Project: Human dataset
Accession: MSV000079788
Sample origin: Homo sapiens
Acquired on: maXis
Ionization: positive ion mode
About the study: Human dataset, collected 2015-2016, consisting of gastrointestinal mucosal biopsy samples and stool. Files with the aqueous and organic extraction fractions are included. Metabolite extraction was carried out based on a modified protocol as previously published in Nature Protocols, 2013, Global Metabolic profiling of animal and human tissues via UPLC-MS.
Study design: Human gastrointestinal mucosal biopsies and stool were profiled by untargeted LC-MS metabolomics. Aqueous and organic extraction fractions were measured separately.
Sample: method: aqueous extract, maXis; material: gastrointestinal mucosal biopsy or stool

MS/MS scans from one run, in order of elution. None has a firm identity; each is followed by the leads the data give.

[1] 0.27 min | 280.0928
103.0362   704
104.1086   4109
105.1093   692
110.0077   715
110.0728   749
150.0754   1283
162.1135   1249
182.9102   738
221.0185   10000 <C5H11NaO6P+ (loss of C3H9N)>
271.1799   806
Annotation: [M+Na]+ of C8H20NO6P; best candidate, uncertain: Glycero-3-phosphocholine, C[N+](C)(C)CCOP(=O)([O-])OCC(O)CO. Estimated probability 0.56.
Structure candidates for C8H20NO6P [M+Na]+, most likely first: Glycero-3-phosphocholine, C[N+](C)(C)CCOP(=O)([O-])OCC(O)CO: 56%; other: 44%

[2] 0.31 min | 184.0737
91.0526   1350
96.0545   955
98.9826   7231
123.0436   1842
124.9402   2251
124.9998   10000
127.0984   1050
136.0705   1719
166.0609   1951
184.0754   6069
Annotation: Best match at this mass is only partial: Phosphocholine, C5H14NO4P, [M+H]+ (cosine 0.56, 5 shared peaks). Tentative formulas, best first: C5H15NO4P+ (score 0.35, explains 39%). Losses from the precursor: CH4S to 136.0705, C3H9N to 124.9998.

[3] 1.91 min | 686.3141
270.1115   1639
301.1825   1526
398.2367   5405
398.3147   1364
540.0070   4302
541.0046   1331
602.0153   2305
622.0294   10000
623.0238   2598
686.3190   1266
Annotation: Best ion formula, uncertain: C29H48N7O10S+. This scan alone may not settle the call. Much of the strong signal is not assigned to this ion.

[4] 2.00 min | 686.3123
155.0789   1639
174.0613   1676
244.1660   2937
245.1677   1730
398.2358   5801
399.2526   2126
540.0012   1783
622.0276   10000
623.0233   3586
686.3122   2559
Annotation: Best ion formula, uncertain: C29H48N7O10S+. This scan alone may not settle the call. Much of the strong signal is not assigned to this ion.

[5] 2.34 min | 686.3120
155.0824   2045 <C7H11N2O2+>
213.0860   945
244.1653   3152 <C11H22N3O3+>
301.1852   2432 <C13H25N4O4+>
398.2382   10000
399.2443   1855
602.0182   1598
622.0252   3281
623.0254   1547
686.3160   4905 <precursor>
Annotation: Ion C29H48N7O10S+, likely [M+H]+ of C29H47N7O10S; structure open. This scan alone may not settle the call. Estimated probability 0.84.
Structure candidates for C29H47N7O10S [M+H]+, most likely first: CSCCC(NC(C)=O)C(=O)NC(CC(=O)O)C(=O)N1CCCC1C(=O)NCC(=O)N1CCCC1C(=O)NC(CCCCN)C(=O)O (in silico): 17%; other: 83%

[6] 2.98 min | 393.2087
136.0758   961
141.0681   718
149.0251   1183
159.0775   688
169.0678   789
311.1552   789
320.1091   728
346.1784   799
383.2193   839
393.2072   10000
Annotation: Best ion formula, uncertain: C16H34NaO9+. This ion alone may not settle the call.

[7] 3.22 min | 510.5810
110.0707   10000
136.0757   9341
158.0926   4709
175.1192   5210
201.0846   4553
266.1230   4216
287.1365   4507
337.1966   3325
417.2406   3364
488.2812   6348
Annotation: No annotation.

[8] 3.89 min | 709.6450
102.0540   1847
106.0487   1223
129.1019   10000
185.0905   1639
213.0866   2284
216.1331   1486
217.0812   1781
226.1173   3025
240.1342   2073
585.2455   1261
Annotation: Fragments with one fitting formula: 106.0487 C3H8NO3+, 102.0540 C4H8NO2+.

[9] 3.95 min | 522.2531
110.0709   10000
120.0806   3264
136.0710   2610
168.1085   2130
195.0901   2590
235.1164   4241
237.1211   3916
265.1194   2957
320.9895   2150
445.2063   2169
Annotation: Fragments with one fitting formula: 120.0806 C8H10N+. Possible markers: 120.0806 (phenylalanine immonium).

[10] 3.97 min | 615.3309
157.0962   1296 <C7H13N2O2+>
167.0814   2379 <C8H11N2O2+>
173.1257   1233
185.0924   2744 <C8H13N2O3+>
201.1227   1981 <C9H17N2O3+>
203.1376   1893 <C9H19N2O3+>
240.1387   1353 <C16H18NO+>
280.1632   1726
387.2242   4360
613.3356   10000
Annotation: Ion C27H47N6O10+, likely [M+H]+ of C27H46N6O10; structure open. Class: Polypeptides. Estimated probability 0.93.

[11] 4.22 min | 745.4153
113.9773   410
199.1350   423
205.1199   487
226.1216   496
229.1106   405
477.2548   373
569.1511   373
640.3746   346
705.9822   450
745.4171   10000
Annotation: Best ion formula, uncertain: C32H66NaO17+. This ion alone may not settle the call.

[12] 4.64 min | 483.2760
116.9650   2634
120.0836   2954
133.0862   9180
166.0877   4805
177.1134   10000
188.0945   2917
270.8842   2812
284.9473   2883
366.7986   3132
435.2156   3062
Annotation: Not annotated.

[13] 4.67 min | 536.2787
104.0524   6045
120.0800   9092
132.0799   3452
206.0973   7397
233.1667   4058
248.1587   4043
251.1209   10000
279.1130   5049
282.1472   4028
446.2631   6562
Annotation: No confident match or formula.

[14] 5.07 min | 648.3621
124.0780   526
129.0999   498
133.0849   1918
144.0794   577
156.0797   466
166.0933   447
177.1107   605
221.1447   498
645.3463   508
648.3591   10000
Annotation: Not annotated.

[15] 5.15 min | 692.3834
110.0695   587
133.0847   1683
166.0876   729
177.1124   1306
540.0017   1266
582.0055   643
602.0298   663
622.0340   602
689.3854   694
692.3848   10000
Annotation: Best ion formula, uncertain: C33H58NO14+.

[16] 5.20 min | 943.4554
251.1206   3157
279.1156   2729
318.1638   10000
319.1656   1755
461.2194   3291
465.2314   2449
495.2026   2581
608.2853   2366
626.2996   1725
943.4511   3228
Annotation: Best ion formula, uncertain: C45H67N8O12S+. Estimated probability 0.62.

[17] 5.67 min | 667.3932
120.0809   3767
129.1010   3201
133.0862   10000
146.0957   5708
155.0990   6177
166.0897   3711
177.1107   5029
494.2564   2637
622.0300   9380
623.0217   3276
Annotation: Fragments with one fitting formula: 146.0957 C10H12N+, 120.0809 C8H10N+. Possible markers: 120.0809 (phenylalanine immonium).

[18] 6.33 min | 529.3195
102.0666   5693
124.0791   4102
131.0597   1671
133.0853   10000 <C6H13O3+>
139.0494   1389
144.0765   2164
146.0936   2935
155.0961   1591
174.0717   1542
177.1118   5376 <C8H17O4+>
Annotation: Best ion formula, uncertain: C24H49O12+. This ion alone may not settle the call. Estimated probability 0.77.

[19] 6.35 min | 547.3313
102.0672   6084
124.0802   4524
131.0605   1552
133.0855   10000 <C6H13O3+>
144.0756   2196
146.0932   3406
152.0600   1387
166.0884   1885
174.0720   1395
177.1114   5737 <C8H17O4+>
Annotation: [M+H]+ of C24H50O13; best candidate, uncertain: dodecaethylene glycol, OCCOCCOCCOCCOCCOCCOCCOCCOCCOCCOCCOCCO. Estimated probability 0.68.
Structure candidates for C24H50O13 [M+H]+, most likely first: dodecaethylene glycol, OCCOCCOCCOCCOCCOCCOCCOCCOCCOCCOCCOCCO: 68%; other: 32%

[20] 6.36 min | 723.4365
102.0668   5093
124.0800   3911
133.0853   10000 <C6H13O3+>
144.0770   2778
146.0934   3999
155.0977   1498
166.0889   3232
177.1120   7441 <C8H17O4+>
188.1000   2939
221.1359   3423 <C10H21O5+>
Annotation: Likely HO-PEG16-OH, OCCOCCOCCOCCOCCOCCOCCOCCOCCOCCOCCOCCOCCOCCOCCOCCO or a close isomer (C32H66O17, [M+H]+). Estimated probability 0.90.
Structure candidates for C32H66O17 [M+H]+, most likely first: HO-PEG16-OH, OCCOCCOCCOCCOCCOCCOCCOCCOCCOCCOCCOCCOCCOCCOCCOCCO: 44%; other: 56%

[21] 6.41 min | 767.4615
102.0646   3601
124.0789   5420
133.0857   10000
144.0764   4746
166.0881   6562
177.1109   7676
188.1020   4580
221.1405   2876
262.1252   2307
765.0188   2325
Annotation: Fragments with one fitting formula: 102.0646 C3H8N3O+.

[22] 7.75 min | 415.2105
104.0594   685
107.0850   1957 <C8H11+>
119.0851   10000 <C9H11+>
120.0891   1912
133.0656   533 <C9H9O+>
135.0812   2964 <C9H11O+>
144.0911   526
148.0745   541
295.1951   853
313.2001   769
Annotation: Ion C24H31O6+, likely [M+H]+ of C24H30O6; structure open. Estimated probability 0.81.

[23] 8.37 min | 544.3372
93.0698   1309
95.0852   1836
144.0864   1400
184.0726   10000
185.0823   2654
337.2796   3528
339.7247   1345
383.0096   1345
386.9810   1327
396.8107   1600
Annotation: Ion C28H51NO7P+, likely [M+H]+ of C28H50NO7P; structure open.

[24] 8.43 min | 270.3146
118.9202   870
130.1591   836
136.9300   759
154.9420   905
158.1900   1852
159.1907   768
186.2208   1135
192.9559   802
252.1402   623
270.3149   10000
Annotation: The ion is C18H40N+. Possibly formed in the source.

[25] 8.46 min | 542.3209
104.1066   2866 <C5H14NO+>
125.0001   1323
146.9806   1482 <C2H5NaO4P+>
184.0728   10000
185.0732   675
337.2677   1013 <C19H38NaO3+>
483.2467   5229 <C23H41NaO7P+ (loss of C3H9N)>
484.2510   1787
526.3132   728
542.3229   1423 <precursor>
Annotation: Best ion formula, uncertain: C26H50NNaO7P+. Class: Glycerophospholipids. Estimated probability 0.73.

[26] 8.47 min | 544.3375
104.1067   3203 <C5H14NO+>
124.9982   882 <C2H6O4P+>
146.9822   941
184.0730   10000 <C5H15NO4P+>
185.0755   1410
258.1067   1012
483.2478   2131
484.2558   953
542.3287   984
544.3381   1705 <precursor>
Annotation: Ion C28H51NO7P+, likely [M+H]+ of C28H50NO7P; structure open. Estimated probability 0.88.

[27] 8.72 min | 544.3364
104.1052   1409
124.9963   997
146.9823   1268
184.0728   10000 <C5H15NO4P+>
185.0845   684
473.1870   700
485.2616   2661 <C25H42O7P+ (loss of C3H9N)>
486.2583   972 <C24H41NO7P+ (loss of C4H10)>
528.3453   692
544.3353   1738 <precursor>
Annotation: Best ion formula, uncertain: C28H51NO7P+. Estimated probability 0.64.

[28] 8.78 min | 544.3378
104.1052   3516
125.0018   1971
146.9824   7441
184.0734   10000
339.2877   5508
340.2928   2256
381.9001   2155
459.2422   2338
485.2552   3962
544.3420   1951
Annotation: The ion is C26H52NNaO7P+. This scan alone may not settle the call.

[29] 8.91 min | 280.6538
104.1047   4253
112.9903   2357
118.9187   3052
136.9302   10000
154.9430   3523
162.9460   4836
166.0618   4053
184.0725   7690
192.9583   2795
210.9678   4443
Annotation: Likely inorganic or metal-containing ion. Estimated probability 0.80.

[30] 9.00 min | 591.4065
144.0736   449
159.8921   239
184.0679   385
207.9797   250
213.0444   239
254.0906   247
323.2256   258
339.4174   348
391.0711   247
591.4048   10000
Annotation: Best ion formula, uncertain: C29H60NaO10+. This ion alone may not settle the call.

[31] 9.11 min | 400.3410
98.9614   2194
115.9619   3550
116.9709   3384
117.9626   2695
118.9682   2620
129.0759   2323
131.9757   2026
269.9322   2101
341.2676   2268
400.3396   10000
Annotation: Best ion formula, uncertain: C23H46NO4+. Much of the strong signal is not assigned to this ion.

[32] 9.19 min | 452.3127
112.9989   2505 <CH6O4P+>
155.0048   1315
280.2990   10000 <C19H38N+>
281.3011   2566
298.3088   3928 <C19H40NO+>
299.3076   3130
313.2790   1455
337.2672   1503
378.2785   2019 <C19H41NO4P+ (loss of C3H6O2)>
434.3002   1409 <C22H45NO5P+ (loss of H2O)>
Annotation: Best ion formula, uncertain: C22H47NO6P+. Estimated probability 0.70.

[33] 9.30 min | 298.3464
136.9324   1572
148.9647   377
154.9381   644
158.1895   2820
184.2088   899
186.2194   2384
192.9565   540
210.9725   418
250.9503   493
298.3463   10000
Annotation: The ion is C20H44N+.

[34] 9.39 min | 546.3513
104.1065   2598 <C5H14NO+>
146.9825   2384
176.9880   1257
184.0737   1743
341.3040   3511 <C21H41O3+>
461.2605   1886 <C21H43NaO7P+ (loss of C5H11N)>
485.2626   2800
487.2778   10000 <C23H45NaO7P+ (loss of C3H9N)>
488.2806   1685
546.3536   1423 <precursor>
Annotation: Probably LPC 18:0, C26H54NO7P, as [M+Na]+. Estimated probability 0.82.
